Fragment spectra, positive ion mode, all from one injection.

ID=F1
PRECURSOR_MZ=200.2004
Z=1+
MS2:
55.935 <2>
57.070 <8> (C4H9+)
64.978 <2>
74.060 <3> (C3H8NO+)
74.097 <18> (C4H12N+)
76.933 <2>
88.076 <17> (C4H10NO+)
88.968 <2>
90.976 <3>
100.076 <3> (C5H10NO+)
102.091 <10> (C5H12NO+ (C7H14 lost))
117.960 <19>
128.951 <10>
135.945 <2>
135.970 <6>
146.961 <6>
158.154 <2> (C9H20NO+ (C3H6 lost))
200.201 <100> (precursor)
$$$$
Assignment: Ion C12H26NO+, likely [M+H]+ of C12H25NO; structure open. Likely class: Fatty Acyls. (p = 0.96). tR 6.0 min.
Ranked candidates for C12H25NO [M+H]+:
  N,N-diethyloctanamide, CCCCCCCC(=O)N(CC)CC 0.09
  Dodecanamide, CCCCCCCCCCCC(N)=O 0.07
  none of these 0.84

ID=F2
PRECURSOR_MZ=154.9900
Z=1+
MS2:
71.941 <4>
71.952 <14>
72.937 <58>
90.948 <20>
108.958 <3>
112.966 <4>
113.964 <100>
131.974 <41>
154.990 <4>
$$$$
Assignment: Likely inorganic or metal-containing ion. (p = 0.80). tR 5.9 min.

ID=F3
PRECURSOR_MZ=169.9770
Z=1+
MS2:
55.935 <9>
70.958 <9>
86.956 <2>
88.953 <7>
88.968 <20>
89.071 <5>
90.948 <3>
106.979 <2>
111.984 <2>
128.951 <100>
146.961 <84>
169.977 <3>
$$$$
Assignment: Likely inorganic or metal-containing ion. (p = 0.80). tR 5.9 min.

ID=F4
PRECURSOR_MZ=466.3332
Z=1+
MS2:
64.978 <9>
75.027 <100> (C3H7S+)
92.053 <15> (C3H10NS+)
107.086 <8> (C8H11+)
130.838 <7>
133.101 <8> (C10H13+)
135.117 <13> (C10H15+)
147.117 <9> (C11H15+)
158.967 <6>
168.193 <7>
189.164 <8> (C14H21+)
255.208 <8>
262.921 <9>
305.899 <8>
316.760 <7>
321.256 <11>
339.269 <10> (C24H35O+)
430.313 <68> (C27H44NOS+ (2 H2O lost))
$$$$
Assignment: [M+H]+ of C27H47NO3S; a weak lead is CSCCNC(=O)CCC(C)C1CCC2C3CCC4CC(O)CCC4(C)C3CC(O)C12C or something close to it. Likely class: Steroids and steroid derivatives. (p = 0.52). tR 6.0 min.
Ranked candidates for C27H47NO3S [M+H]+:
  CSCCNC(=O)CCC(C)C1CCC2C3CCC4CC(O)CCC4(C)C3CC(O)C12C 0.29
  CSCCNC(=O)CCC(C)C1CCC2C3C(O)CC4CC(O)CCC4(C)C3CCC12C 0.19
  none of these 0.52

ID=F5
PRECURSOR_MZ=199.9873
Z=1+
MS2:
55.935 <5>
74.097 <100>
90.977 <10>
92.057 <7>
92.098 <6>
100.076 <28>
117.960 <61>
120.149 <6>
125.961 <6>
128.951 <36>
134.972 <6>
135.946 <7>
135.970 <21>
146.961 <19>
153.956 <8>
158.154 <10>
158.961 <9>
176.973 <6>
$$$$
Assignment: Likely inorganic or metal-containing ion. (p = 0.80). tR 5.9 min.

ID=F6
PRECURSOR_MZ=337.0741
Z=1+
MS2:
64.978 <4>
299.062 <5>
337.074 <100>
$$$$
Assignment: Likely siloxane background ion. (p = 0.95). tR 5.9 min.

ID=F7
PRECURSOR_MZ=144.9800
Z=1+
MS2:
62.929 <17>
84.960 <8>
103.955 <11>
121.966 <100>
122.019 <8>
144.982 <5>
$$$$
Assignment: Likely inorganic or metal-containing ion. (p = 0.80). tR 6.0 min.

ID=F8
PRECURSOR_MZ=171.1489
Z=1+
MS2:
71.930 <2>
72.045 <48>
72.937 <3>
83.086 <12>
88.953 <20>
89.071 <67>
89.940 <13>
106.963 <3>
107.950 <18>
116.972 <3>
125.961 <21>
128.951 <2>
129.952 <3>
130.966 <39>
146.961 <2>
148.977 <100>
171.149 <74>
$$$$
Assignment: Tentative composition C9H19N2O+. Much of the strong signal is not assigned to this ion. tR 5.9 min.

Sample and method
Source: Rattus norvegicus
Acquired on: Q Exactive
Preparation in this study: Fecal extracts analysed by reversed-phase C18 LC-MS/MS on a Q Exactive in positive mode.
Sample: material: feces; treatment: control diet
Project: ONR Primary - Rat - fecal
